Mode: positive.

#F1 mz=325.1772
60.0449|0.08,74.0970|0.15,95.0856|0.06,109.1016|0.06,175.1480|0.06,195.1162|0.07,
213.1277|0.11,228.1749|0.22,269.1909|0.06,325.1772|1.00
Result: Likely formula C19H26O3 ([M+Na]+, ion C19H26NaO3+). Another ion of the same compound would help confirm this. RT = 7.9 min.
Peak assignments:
- 95.0856 C7H11+
- 109.1016 C8H13+
- 175.1480 C13H19+
- 195.1162 C15H15+
- 213.1277 C15H17O+
- 325.1772 C19H26NaO3+ (precursor)

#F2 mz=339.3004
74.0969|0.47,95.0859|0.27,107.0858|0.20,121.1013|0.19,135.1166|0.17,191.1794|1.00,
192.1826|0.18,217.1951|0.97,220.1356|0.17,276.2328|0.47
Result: Tentative formulas, best first: C20H39N2O2+, score 0.48. Fragments with one fitting formula: 107.0858 C8H11+, 95.0859 C7H11+, 74.0969 C4H12N+. RT = 7.9 min

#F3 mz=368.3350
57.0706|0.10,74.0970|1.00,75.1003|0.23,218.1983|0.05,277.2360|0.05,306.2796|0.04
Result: Tentative composition C22H43N2O2+. The selected precursor is its M+1 isotope peak. RT = 8.0 min

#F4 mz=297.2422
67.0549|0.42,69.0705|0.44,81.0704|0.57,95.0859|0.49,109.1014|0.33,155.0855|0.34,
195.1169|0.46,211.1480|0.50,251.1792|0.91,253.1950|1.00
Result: The ion is C18H33O3+. RT = 8.0 min.
Peak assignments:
- 67.0549 C5H7+
- 69.0705 C5H9+
- 81.0704 C6H9+
- 95.0859 C7H11+
- 109.1014 C8H13+

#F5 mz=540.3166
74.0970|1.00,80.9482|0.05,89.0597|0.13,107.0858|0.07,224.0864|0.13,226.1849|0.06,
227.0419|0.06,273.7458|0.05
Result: Fragments with one fitting formula: 107.0858 C8H11+, 89.0597 C4H9O2+, 74.0970 C4H12N+. RT = 8.0 min

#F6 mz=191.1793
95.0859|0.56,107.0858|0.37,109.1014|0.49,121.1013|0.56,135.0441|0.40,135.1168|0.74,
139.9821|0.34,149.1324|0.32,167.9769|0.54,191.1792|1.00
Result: Tentative composition C14H23+. RT = 8.0 min.
Peak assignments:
- 95.0859 C7H11+
- 107.0858 C8H11+
- 109.1014 C8H13+
- 149.1324 C11H17+
- 191.1792 C14H23+ (precursor)

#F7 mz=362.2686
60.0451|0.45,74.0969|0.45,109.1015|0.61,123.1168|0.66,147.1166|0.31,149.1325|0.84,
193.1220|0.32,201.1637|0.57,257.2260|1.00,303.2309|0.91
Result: Likely formula C22H35NO3 ([M+H]+, ion C22H36NO3+). RT = 8.0 min.
Peak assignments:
- 60.0451 C2H6NO+
- 74.0969 C4H12N+
- 109.1015 C8H13+
- 123.1168 C9H15+
- 147.1166 C11H15+
- 149.1325 C11H17+
- 193.1220 C12H17O2+
- 201.1637 C15H21+
- 257.2260 C19H29+

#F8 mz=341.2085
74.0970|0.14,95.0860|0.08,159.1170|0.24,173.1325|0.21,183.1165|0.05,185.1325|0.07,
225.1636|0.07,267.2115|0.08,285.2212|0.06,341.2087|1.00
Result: Likely formula C20H30O3 ([M+Na]+, ion C20H30NaO3+). RT = 8.0 min.
Peak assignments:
- 95.0860 C7H11+
- 159.1170 C12H15+
- 173.1325 C13H17+
- 183.1165 C14H15+
- 185.1325 C14H17+
- 225.1636 C17H21+
- 267.2115 C20H27+
- 341.2087 C20H30NaO3+ (precursor)

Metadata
Source given for the study: environmental samples
MS platform: Q Exactive HF
Preparation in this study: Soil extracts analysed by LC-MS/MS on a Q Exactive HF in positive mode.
Material: forest soil
Method: positive mode LC-MS/MS, Q Exactive HF
Setting: forest
Title: Tuebingen Forest Soil Meta-Metabolome
